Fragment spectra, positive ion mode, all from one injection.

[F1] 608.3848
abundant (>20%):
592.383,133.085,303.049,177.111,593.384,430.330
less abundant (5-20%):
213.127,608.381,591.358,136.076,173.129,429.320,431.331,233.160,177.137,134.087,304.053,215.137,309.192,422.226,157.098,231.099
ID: Tentative composition C26H58NO14+. tR 4.1 min.

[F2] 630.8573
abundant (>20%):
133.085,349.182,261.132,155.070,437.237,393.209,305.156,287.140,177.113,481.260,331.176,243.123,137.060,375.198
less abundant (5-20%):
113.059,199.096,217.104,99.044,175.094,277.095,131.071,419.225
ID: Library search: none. Formula: undetermined. Low-mass fragments fit 131.071 C6H11O3+, 113.059 C6H9O2+. tR 4.8 min.

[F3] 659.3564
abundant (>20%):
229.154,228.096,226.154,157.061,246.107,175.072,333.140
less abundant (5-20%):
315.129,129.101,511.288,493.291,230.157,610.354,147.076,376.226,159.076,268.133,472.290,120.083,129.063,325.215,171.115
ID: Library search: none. Formula: undetermined. Low-mass fragments fit 147.076 C5H11N2O3+. tR 4.4 min.

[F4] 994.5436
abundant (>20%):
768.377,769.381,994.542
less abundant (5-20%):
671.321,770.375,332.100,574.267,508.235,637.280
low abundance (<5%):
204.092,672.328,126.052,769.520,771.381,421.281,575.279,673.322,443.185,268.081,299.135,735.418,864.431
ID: Tentative composition C46H76N9O15+. tR 4.3 min.

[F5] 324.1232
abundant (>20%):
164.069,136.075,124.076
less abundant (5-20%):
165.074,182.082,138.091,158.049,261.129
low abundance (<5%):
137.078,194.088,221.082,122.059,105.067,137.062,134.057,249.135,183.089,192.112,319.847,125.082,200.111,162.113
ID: Tentative composition C19H18NO4+. Another ion of the same compound would help confirm this. tR 3.7 min.
Peak assignments: m/z 182.082 C9H12NO3+ | m/z 164.069 C9H10NO2+ | m/z 138.091 C8H12NO+ | m/z 136.075 C8H10NO+ | m/z 124.076 C7H10NO+

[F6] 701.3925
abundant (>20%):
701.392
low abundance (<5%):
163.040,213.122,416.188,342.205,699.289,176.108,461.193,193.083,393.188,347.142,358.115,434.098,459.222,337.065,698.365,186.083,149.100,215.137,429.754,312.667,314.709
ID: Tentative composition C30H62NaO16+. This scan alone may not settle the call. tR 4.3 min.

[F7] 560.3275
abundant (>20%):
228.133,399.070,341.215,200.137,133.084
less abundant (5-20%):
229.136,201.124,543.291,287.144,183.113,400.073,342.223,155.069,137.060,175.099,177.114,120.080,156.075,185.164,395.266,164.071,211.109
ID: Tentative composition C24H50NO13+. This scan alone may not settle the call. Some main peaks are unassigned, so the spectrum may be mixed. tR 3.8 min.

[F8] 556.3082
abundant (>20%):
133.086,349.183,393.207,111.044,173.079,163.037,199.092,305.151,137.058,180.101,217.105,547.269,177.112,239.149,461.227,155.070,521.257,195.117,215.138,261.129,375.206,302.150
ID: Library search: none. Formula: undetermined. Low-mass fragments fit 155.070 C8H11O3+, 133.086 C6H13O3+. tR 4.6 min.

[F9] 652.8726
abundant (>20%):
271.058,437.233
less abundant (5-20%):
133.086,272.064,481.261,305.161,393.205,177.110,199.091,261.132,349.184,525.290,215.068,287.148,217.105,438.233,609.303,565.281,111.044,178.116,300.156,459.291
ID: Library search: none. Formula: undetermined. Low-mass fragments fit 133.086 C6H13O3+, 111.044 C6H7O2+. tR 4.8 min.

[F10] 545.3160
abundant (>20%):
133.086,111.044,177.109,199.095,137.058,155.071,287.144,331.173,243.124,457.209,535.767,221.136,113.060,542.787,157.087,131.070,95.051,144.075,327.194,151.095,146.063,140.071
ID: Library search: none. Formula: undetermined. Low-mass fragments fit 155.071 C8H11O3+, 133.086 C6H13O3+, 111.044 C6H7O2+. tR 4.6 min.

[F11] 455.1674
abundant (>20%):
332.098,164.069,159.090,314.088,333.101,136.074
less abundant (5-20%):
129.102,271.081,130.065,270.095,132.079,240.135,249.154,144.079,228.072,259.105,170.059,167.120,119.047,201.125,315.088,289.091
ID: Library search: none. Formula: undetermined. Low-mass fragments fit 159.090 C10H11N2+, 130.065 C9H8N+. tR 4.2 min.

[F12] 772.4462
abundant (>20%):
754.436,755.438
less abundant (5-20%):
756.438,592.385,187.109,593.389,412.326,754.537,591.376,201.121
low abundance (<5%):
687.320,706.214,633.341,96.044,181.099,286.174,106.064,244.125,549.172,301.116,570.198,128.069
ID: Likely formula C39H65NO14 ([M+H]+, ion C39H66NO14+). tR 4.1 min.
Peak assignments: m/z 754.436 C39H64NO13+ (H2O lost) | m/z 593.389 C30H57O11+ | m/z 592.385 C33H54NO8+ | m/z 106.064 C7H8N+ | m/z 96.044 C5H6NO+

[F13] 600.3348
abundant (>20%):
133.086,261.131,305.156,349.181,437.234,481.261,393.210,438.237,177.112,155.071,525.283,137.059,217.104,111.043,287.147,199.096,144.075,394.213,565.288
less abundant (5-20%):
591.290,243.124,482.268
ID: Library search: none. Formula: undetermined. Low-mass fragments fit 155.071 C8H11O3+, 133.086 C6H13O3+. tR 4.8 min.

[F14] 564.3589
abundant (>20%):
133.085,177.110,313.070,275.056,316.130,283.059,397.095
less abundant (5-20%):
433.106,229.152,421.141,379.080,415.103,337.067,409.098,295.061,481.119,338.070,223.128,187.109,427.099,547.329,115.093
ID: Likely dodecaethylene glycol, OCCOCCOCCOCCOCCOCCOCCOCCOCCOCCOCCOCCO (C24H50O13, [M+NH4]+). Some main peaks are unassigned, so the spectrum may be mixed. tR 3.9 min.

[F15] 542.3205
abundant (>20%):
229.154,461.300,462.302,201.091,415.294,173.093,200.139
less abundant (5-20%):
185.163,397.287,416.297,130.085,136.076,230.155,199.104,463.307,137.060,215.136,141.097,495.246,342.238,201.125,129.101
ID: Likely formula C25H43N5O8 ([M+H]+, ion C25H44N5O8+). This scan alone may not settle the call. tR 4.1 min.
Peak assignments: m/z 461.300 C24H39N5O4+• | m/z 416.297 C22H42NO6+ | m/z 415.294 C23H37N5O2+• | m/z 342.238 C17H32N3O4+ | m/z 229.154 C11H21N2O3+ | m/z 201.091 C13H13O2+ | m/z 200.139 C9H18N3O2+ | m/z 199.104 C4H15N4O5+ | m/z 173.093 C10H11N3+• | m/z 137.060 C8H9O2+ | m/z 136.076 C8H10NO+ | m/z 129.101 C6H13N2O+

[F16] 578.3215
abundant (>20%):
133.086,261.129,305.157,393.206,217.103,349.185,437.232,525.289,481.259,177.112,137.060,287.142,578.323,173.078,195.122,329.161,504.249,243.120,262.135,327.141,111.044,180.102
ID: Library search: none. Formula: undetermined. Low-mass fragments fit 137.060 C8H9O2+, 133.086 C6H13O3+, 111.044 C6H7O2+. tR 4.7 min.

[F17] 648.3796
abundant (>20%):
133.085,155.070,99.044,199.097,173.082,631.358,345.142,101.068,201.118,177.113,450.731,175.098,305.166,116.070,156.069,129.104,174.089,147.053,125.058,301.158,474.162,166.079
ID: Tentative composition C28H58NO15+. This scan alone may not settle the call. tR 4.1 min.
Peak assignments: m/z 345.142 C15H23NO8+• | m/z 301.158 C22H21O+ | m/z 199.097 C13H13NO+• | m/z 175.098 C11H13NO+• | m/z 173.082 C11H11NO+• | m/z 155.070 C8H11O3+ | m/z 133.085 C6H13O3+ | m/z 125.058 C7H9O2+ | m/z 99.044 C5H7O2+

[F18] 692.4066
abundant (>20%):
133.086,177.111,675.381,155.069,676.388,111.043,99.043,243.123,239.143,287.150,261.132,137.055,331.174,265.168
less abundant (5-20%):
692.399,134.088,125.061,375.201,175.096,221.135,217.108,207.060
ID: Tentative composition C30H62NO16+. tR 4.2 min.
Peak assignments: m/z 692.399 precursor | m/z 675.381 C30H59O16+ (NH3 lost) | m/z 375.201 C18H31O8+ | m/z 331.174 C16H27O7+ | m/z 287.150 C17H21NO3+• | m/z 261.132 C12H21O6+ | m/z 243.123 C15H17NO2+• | m/z 239.143 C17H19O+ | m/z 217.108 C13H15NO2+• | m/z 177.111 C8H17O4+ | m/z 175.096 C8H15O4+ | m/z 155.069 C8H11O3+ | m/z 133.086 C6H13O3+ | m/z 111.043 C6H7O2+ | m/z 99.043 C5H7O2+

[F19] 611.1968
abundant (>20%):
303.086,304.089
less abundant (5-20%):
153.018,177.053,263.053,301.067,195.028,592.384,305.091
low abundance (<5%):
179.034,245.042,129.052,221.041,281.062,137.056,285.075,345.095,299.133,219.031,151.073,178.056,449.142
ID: [M+H]+ of C28H34O15; a weak lead is Hesperidin, COc1ccc(C2CC(=O)c3c(O)cc(OC4OC(COC5OC(C)C(O)C(O)C5O)C(O)C(O)C4O)cc3O2)cc1O or something close to it. Class: Flavonoids. tR 4.5 min.
Peak assignments: m/z 303.086 C16H15O6+ | m/z 263.053 C13H11O6+ | m/z 195.028 C9H7O5+ | m/z 179.034 C9H7O4+ | m/z 177.053 C10H9O3+ | m/z 153.018 C7H5O4+
Possible structures for C28H34O15 [M+H]+ (probability): Hesperidin, COc1ccc(C2CC(=O)c3c(O)cc(OC4OC(COC5OC(C)C(O)C(O)C5O)C(O)C(O)C4O)cc3O2)cc1O, p=51% | Neohesperidin, COc1ccc(C2CC(=O)c3c(O)cc(OC4OC(CO)C(O)C(O)C4OC4OC(C)C(O)C(O)C4O)cc3O2)cc1O, p=15% | none of these, p=34%

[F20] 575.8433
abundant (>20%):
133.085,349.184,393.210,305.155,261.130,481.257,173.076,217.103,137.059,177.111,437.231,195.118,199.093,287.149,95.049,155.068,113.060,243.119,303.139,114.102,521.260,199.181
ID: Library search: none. Formula: undetermined. Low-mass fragments fit 113.060 C6H9O2+. tR 4.7 min.

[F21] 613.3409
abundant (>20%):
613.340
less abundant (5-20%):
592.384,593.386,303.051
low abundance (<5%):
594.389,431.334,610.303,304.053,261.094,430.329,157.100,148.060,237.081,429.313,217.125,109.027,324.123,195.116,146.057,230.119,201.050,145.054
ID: Tentative composition C26H54NaO14+. Another ion of the same compound would help confirm this. tR 4.1 min.

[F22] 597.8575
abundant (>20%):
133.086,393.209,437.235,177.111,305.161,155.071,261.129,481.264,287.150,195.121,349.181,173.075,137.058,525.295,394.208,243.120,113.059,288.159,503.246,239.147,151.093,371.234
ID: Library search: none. Formula: undetermined. Low-mass fragments fit 133.086 C6H13O3+. tR 4.8 min.

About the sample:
Listed for the study as a whole: Homo sapiens, Rattus norvegicus
Acquired on: maXis
Preparation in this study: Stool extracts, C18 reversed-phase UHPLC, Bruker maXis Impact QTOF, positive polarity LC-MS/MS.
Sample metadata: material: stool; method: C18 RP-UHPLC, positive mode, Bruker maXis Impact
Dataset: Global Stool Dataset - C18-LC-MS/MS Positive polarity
